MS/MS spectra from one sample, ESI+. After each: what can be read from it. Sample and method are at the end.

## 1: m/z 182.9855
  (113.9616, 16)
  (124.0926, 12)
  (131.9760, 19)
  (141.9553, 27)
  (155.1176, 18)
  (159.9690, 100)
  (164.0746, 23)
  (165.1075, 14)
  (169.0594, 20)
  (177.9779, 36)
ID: Reads as inorganic or metal-containing ion. A better scan would help confirm this. Retention time: 12.3 min.

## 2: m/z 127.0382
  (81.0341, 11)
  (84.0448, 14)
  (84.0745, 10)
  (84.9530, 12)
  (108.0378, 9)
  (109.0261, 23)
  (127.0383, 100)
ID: The ion is C6H7O3+. A better scan would help confirm this. Retention time: 10.8 min.

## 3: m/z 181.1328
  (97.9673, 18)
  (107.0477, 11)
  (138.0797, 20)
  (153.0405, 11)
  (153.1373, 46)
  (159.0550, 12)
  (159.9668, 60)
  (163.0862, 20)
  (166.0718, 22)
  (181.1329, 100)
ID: Best ion formula, uncertain: C10H17N2O+. A better scan would help confirm this. Retention time: 11.2 min.

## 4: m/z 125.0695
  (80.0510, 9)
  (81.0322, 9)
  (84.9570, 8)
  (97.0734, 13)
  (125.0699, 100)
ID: Best ion formula, uncertain: C6H9N2O+. A better scan would help confirm this. Retention time: 11.3 min.

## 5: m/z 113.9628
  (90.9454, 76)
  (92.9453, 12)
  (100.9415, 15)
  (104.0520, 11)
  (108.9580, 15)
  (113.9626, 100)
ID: Reads as iron adduct ion (FeC2H4NO+). A better scan would help confirm this. Retention time: 12.3 min.

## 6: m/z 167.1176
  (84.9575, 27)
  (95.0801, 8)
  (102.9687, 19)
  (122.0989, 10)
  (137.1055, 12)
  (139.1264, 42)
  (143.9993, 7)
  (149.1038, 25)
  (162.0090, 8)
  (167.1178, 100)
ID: Best ion formula, uncertain: C9H15N2O+. Retention time: 11.0 min.

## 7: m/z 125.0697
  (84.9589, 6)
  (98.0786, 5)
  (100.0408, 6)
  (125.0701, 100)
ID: Best ion formula, uncertain: C6H9N2O+. A better scan would help confirm this. Retention time: 11.4 min.

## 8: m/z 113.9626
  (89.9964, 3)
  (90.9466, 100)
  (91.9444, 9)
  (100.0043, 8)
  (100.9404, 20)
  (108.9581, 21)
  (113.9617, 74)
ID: Reads as iron adduct ion (FeC2H4NO+). A better scan would help confirm this. Retention time: 12.2 min.

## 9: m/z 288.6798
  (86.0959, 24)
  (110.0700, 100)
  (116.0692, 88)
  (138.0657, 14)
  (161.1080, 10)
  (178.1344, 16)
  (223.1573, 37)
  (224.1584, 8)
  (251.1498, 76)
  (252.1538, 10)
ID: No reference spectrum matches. Formula: undetermined. Low-mass fragments fit 86.0959 C5H12N+. Retention time: 11.2 min.

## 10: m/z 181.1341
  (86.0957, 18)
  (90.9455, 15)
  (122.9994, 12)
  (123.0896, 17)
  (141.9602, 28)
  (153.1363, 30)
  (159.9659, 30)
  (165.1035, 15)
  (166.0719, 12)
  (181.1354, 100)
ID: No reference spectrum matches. Formula: undetermined. Low-mass fragments fit 86.0957 C5H12N+. Retention time: 11.3 min.

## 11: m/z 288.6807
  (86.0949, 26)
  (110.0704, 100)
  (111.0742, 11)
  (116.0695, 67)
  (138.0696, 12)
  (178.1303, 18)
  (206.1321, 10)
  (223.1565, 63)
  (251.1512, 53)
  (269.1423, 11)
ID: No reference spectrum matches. Formula: undetermined. Low-mass fragments fit 86.0949 C5H12N+. Retention time: 11.2 min.

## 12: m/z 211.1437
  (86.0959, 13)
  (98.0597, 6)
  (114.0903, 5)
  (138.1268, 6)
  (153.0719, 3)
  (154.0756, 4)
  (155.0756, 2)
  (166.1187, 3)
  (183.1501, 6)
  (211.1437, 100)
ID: Tentatively Cyclo(proline-leucine), CC(C)CC1NC(=O)C2CCCN2C1=O or a related isomer (C11H18N2O2, [M+H]+). Likely class: Carboxylic acids and derivatives. Retention time: 11.3 min.
Candidates for C11H18N2O2 [M+H]+, with the chance of each: Cyclo(proline-leucine), CC(C)CC1NC(=O)C2CCCN2C1=O 0.58; CCCCC1NC(=O)C2CCCN2C1=O 0.08; other 0.34
Fragment ions: 86.0959 = C5H12N+ loss of C6H7NO2; 98.0597 = C5H8NO+ loss of C6H11NO; 114.0903 = C6H12NO+ loss of C5H7NO; 138.1268 = C9H16N+ loss of C2H3NO2; 183.1501 = C10H19N2O+ loss of CO; 211.1437 = C11H19N2O2+ (precursor)

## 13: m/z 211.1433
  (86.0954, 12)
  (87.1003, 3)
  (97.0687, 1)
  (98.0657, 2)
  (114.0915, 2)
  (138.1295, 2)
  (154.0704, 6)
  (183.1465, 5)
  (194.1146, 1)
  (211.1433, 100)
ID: Best ion formula, uncertain: C11H19N2O2+. Likely class: Carboxylic acids and derivatives. Retention time: 11.4 min.
Candidates for C11H18N2O2 [M+H]+, with the chance of each: Cyclo(proline-leucine), CC(C)CC1NC(=O)C2CCCN2C1=O 0.35; CCCCC1NC(=O)C2CCCN2C1=O 0.07; other 0.58
Fragment ions: 86.0954 = C5H12N+ loss of C6H7NO2; 114.0915 = C6H12NO+ loss of C5H7NO; 183.1465 = C10H19N2O+ loss of CO; 194.1146 = C11H16NO2+ loss of NH3; 211.1433 = C11H19N2O2+ (precursor)

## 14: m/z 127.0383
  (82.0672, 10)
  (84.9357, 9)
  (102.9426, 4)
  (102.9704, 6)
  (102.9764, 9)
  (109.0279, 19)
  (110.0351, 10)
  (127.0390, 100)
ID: Best ion formula, uncertain: C6H7O3+. Retention time: 10.9 min.

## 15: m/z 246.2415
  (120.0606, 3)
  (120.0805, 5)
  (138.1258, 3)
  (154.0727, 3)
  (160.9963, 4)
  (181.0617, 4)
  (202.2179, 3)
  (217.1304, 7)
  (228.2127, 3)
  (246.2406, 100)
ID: Best ion formula, uncertain: C14H32NO2+. A better scan would help confirm this. Retention time: 11.4 min.

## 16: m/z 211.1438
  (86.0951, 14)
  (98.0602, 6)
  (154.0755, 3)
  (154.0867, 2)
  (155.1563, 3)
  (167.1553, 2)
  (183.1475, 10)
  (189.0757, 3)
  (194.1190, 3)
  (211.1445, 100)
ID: Tentatively Cyclo(proline-leucine), CC(C)CC1NC(=O)C2CCCN2C1=O or a related isomer (C11H18N2O2, [M+H]+). Likely class: Carboxylic acids and derivatives. Retention time: 11.0 min.
Candidates for C11H18N2O2 [M+H]+, with the chance of each: Cyclo(proline-leucine), CC(C)CC1NC(=O)C2CCCN2C1=O 0.58; CCCCC1NC(=O)C2CCCN2C1=O 0.04; other 0.38
Fragment ions: 86.0951 = C5H12N+ loss of C6H7NO2; 98.0602 = C5H8NO+ loss of C6H11NO; 154.0867 = C8H12NO2+ loss of C3H7N; 183.1475 = C10H19N2O+ loss of CO; 211.1445 = C11H19N2O2+ (precursor)

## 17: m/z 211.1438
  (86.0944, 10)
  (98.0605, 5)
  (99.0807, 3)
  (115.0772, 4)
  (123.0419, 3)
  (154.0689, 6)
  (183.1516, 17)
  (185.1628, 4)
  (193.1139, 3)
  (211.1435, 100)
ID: Ion C11H19N2O2+, likely [M+H]+ of C11H18N2O2; structure open. Retention time: 12.0 min.

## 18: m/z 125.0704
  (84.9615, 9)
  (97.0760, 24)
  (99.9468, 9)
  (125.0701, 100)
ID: Ion C6H9N2O+, likely [M+H]+ of C6H8N2O; structure open. Retention time: 11.5 min.
Candidates for C6H8N2O [M+H]+, with the chance of each: 4-ethyl-4H-pyridazin-5-one, CCC1C=NN=CC1=O 0.27; other 0.73
Fragment ions: 97.0760 = C5H9N2+ loss of CO; 125.0701 = C6H9N2O+ (precursor)

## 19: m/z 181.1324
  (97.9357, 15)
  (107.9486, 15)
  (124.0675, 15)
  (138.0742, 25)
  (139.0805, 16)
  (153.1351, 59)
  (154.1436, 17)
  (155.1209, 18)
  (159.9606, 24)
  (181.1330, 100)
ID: Best ion formula, uncertain: C10H17N2O+. A better scan would help confirm this. Some main peaks are unassigned, so the spectrum may be mixed. Retention time: 11.4 min.

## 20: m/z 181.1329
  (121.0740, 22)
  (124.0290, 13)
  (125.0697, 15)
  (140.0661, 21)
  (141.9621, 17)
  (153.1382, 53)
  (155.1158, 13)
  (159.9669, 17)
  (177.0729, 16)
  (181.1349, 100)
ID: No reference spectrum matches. Formula: undetermined. Losses from the precursor: CO to 153.1382, C4H8 to 125.0697. Low-mass fragments fit 153.1382 C9H17N2+. Retention time: 11.3 min.

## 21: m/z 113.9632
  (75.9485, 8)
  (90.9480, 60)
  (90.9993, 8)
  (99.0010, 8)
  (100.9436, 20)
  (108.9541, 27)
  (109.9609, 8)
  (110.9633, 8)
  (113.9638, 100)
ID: Reads as inorganic or metal-containing ion. Retention time: 12.3 min.

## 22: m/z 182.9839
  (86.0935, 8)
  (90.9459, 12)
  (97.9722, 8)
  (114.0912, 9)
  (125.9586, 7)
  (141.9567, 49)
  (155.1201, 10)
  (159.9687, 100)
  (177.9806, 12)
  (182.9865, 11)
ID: Reads as inorganic or metal-containing ion. A better scan would help confirm this. Retention time: 10.8 min.

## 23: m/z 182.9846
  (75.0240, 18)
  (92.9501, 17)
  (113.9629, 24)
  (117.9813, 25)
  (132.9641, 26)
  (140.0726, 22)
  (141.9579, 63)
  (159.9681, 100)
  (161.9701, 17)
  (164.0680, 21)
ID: Reads as inorganic or metal-containing ion. A better scan would help confirm this. Retention time: 12.2 min.

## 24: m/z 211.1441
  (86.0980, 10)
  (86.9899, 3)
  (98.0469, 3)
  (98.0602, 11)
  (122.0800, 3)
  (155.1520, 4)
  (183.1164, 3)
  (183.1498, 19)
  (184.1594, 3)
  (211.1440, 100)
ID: Tentatively Cyclo(proline-leucine), CC(C)CC1NC(=O)C2CCCN2C1=O or a related isomer (C11H18N2O2, [M+H]+). Likely class: Carboxylic acids and derivatives. Retention time: 12.0 min.
Candidates for C11H18N2O2 [M+H]+, with the chance of each: Cyclo(proline-leucine), CC(C)CC1NC(=O)C2CCCN2C1=O 0.39; CCCCC1NC(=O)C2CCCN2C1=O 0.09; other 0.52
Fragment ions: 98.0602 = C5H8NO+ loss of C6H11NO; 155.1520 = C9H19N2+ loss of C2O2; 183.1498 = C10H19N2O+ loss of CO; 211.1440 = C11H19N2O2+ (precursor)

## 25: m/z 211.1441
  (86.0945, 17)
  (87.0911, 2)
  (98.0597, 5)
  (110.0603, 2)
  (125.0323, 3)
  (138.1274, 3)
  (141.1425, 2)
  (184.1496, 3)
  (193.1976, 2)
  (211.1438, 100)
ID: Best ion formula, uncertain: C11H19N2O2+. Retention time: 11.8 min.
Candidates for C11H18N2O2 [M+H]+, with the chance of each: CCCCC1NC(=O)C2CCCN2C1=O 0.09; Cyclo(proline-leucine), CC(C)CC1NC(=O)C2CCCN2C1=O 0.05; other 0.86
Fragment ions: 86.0945 = C5H12N+ loss of C6H7NO2; 87.0911 = C4H11N2+ loss of C7H8O2; 98.0597 = C5H8NO+ loss of C6H11NO; 110.0603 = C6H8NO+ loss of C5H11NO; 125.0323 = C5H5N2O2+ loss of C6H14; 138.1274 = C9H16N+ loss of C2H3NO2; 211.1438 = C11H19N2O2+ (precursor)

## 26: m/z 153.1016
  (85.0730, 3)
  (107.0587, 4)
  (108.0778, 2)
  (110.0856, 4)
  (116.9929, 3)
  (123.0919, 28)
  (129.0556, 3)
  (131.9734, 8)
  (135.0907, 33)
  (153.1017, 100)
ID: The ion is C8H13N2O+. A better scan would help confirm this. Retention time: 10.9 min.
Fragment ions: 107.0587 = C6H7N2+ loss of C2H6O; 123.0919 = C7H11N2+ loss of CH2O; 135.0907 = C8H11N2+ loss of H2O; 153.1017 = C8H13N2O+ (precursor)

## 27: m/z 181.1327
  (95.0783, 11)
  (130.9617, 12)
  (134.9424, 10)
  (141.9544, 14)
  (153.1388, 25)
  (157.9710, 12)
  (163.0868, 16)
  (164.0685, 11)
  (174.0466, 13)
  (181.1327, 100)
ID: Best ion formula, uncertain: C10H17N2O+. A better scan would help confirm this. Retention time: 11.2 min.

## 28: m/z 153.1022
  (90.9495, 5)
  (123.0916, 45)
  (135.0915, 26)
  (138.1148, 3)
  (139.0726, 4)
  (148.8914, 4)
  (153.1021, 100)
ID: Ion C8H13N2O+, likely [M+H]+ of C8H12N2O; structure open. A better scan would help confirm this. Retention time: 11.4 min.
Candidates for C8H12N2O [M+H]+, with the chance of each: 2-(3,6-dimethylpyrazin-2-yl)ethanol, Cc1cnc(C)c(CCO)n1 0.30; 2-(5,6-dimethylpyrazin-2-yl)ethanol, Cc1ncc(CCO)nc1C 0.06; Cc1cnc(CCO)c(C)n1 (in silico) 0.05; other 0.59
Fragment ions: 123.0916 = C7H11N2+ loss of CH2O; 135.0915 = C8H11N2+ loss of H2O; 153.1021 = C8H13N2O+ (precursor)

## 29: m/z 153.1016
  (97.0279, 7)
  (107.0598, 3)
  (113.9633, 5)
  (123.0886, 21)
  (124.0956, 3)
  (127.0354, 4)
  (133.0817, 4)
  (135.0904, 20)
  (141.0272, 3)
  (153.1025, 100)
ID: The ion is C8H13N2O+. A better scan would help confirm this. Retention time: 10.9 min.

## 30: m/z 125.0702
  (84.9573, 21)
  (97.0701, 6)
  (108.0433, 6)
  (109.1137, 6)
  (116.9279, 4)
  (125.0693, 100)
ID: Best ion formula, uncertain: C6H9N2O+. A better scan would help confirm this. Retention time: 11.3 min.

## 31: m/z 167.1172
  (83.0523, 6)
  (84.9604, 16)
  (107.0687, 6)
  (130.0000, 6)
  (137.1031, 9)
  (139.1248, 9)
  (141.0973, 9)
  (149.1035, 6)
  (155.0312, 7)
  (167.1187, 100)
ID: Best ion formula, uncertain: C9H15N2O+. A better scan would help confirm this. Retention time: 11.0 min.

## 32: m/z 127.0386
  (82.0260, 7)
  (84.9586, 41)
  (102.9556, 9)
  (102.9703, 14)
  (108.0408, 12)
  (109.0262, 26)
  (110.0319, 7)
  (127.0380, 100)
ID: The ion is C6H7O3+. A better scan would help confirm this. Retention time: 10.9 min.

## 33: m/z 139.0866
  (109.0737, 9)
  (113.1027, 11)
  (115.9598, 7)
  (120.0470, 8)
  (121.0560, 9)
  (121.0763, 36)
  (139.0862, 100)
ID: The ion is C7H11N2O+. A better scan would help confirm this. Retention time: 12.0 min.

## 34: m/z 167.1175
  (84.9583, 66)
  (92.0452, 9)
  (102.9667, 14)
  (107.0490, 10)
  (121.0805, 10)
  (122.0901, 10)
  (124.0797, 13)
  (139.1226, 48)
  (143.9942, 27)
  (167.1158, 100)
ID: Best ion formula, uncertain: C9H15N2O+. A better scan would help confirm this. Retention time: 11.0 min.

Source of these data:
Sample origin: Escherichia coli
Instrument: maXis 4G
Study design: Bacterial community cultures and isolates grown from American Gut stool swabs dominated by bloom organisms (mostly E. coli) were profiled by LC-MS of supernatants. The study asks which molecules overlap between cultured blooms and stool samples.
Medium: tryptic soy broth
Extract: solid-phase extraction, methanol eluate
Material: culture supernatant
Study: AMG Bloom Attack
Tags: bacteria, cultures, bloom
MassIVE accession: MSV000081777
